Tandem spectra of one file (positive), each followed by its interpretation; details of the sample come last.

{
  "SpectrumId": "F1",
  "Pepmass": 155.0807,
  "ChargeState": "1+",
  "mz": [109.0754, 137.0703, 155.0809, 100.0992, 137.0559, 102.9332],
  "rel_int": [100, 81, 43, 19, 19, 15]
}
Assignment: Ion C7H11N2O2+, likely [M+H]+ of C7H10N2O2; structure open. Retention 404 s. Energy setting: 35.
Ranked candidates for C7H10N2O2 [M+H]+: 3-(1H-imidazol-4-yl)-2-methylpropanoic acid, CC(Cc1c[nH]cn1)C(=O)O: 0.40 | 3-[1-(hydroxymethyl)cyclopropyl]-1H-imidazol-2-one, O=c1[nH]ccn1C1(CO)CC1: 0.04 | not listed: 0.56
Peaks: 109.0754 C6H9N2+ (loss of CH2O2) | 137.0703 C7H9N2O+ (loss of H2O) | 155.0809 C7H11N2O2+ (precursor)

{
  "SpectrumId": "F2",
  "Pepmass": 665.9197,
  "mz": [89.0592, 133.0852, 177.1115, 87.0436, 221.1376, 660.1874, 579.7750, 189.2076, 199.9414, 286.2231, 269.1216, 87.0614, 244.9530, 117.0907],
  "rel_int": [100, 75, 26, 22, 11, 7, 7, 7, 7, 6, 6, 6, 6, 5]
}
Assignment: No annotation. The spectrum may be mixed. Retention 403 s. Energy setting: 35.

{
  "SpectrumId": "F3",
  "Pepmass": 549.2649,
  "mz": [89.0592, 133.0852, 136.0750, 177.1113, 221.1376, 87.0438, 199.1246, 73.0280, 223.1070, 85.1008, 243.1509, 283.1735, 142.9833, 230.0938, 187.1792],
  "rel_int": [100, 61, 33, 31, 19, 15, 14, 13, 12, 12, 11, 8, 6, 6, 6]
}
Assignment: Best ion formula, uncertain: C25H37N6O8+. The spectrum may be mixed. Retention 403 s. Energy setting: 35.
Peaks: 73.0280 C3H5O2+ | 85.1008 C6H13+ | 87.0438 C4H7O2+ | 89.0592 C4H9O2+ | 133.0852 C6H13O3+ | 136.0750 C8H10NO+ | 177.1113 C8H17O4+ | 187.1792 C10H23N2O+ | 223.1070 C11H15N2O3+ | 283.1735 C12H27O7+

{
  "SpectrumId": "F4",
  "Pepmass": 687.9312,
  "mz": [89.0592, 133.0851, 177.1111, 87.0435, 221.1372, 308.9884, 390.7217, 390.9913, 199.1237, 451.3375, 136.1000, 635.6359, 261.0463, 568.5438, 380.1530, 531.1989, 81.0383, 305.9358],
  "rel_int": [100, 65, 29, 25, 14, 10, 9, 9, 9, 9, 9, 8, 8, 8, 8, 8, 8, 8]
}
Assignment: Unassigned. The spectrum may be mixed. Retention 405 s. Energy setting: 35.

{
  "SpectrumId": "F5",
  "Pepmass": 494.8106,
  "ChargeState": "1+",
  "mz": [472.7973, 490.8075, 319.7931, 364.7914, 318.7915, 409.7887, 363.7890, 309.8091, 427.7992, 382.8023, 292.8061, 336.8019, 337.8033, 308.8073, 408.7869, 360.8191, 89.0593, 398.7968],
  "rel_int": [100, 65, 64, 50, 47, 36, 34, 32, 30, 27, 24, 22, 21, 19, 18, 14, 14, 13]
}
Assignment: Reads as inorganic or metal-containing ion. Retention 404 s. Energy setting: 35.

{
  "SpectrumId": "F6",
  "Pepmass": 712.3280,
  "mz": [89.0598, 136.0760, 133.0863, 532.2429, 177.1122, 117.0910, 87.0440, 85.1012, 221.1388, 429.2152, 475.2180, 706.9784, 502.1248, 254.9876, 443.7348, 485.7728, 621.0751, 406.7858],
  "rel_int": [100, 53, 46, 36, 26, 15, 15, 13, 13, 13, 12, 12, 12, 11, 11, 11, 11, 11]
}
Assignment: Ion C34H46N7O10+, likely [M+H]+ of C34H45N7O10; structure open. This scan alone may not settle the call. The spectrum may be mixed. Retention 404 s. Energy setting: 35.
Peaks: 85.1012 C6H13+ | 87.0440 C4H7O2+ | 117.0910 C6H13O2+ | 136.0760 C8H10NO+ | 429.2152 C27H29N2O3+

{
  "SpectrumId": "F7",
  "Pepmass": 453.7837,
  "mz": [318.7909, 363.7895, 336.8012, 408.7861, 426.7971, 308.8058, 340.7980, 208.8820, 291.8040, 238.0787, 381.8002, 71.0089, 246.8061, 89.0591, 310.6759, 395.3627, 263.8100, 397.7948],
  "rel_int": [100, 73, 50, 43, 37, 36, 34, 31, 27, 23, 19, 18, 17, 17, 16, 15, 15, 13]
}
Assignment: Reads as inorganic or metal-containing ion. This scan alone may not settle the call. Retention 403 s. Energy setting: 35.

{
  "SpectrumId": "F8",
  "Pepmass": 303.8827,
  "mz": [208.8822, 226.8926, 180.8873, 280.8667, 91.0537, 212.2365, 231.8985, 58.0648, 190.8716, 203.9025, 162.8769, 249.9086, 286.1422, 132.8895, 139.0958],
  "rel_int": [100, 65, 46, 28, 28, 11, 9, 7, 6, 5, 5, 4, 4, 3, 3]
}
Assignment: Reads as inorganic or metal-containing ion. Retention 403 s. Energy setting: 35.

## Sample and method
Organism: Homo sapiens
Mass spectrometer: Obitrap ID-X Tribrid
Study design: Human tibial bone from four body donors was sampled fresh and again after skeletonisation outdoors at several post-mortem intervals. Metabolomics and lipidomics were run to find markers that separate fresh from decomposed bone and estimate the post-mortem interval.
Sample metadata: clinical group: deceased body donor; method: HILIC, positive ESI, metabolomics; material: tibial bone; time: 2-10 days (fresh, pre-placement); decomposition stage: Fresh
Dataset: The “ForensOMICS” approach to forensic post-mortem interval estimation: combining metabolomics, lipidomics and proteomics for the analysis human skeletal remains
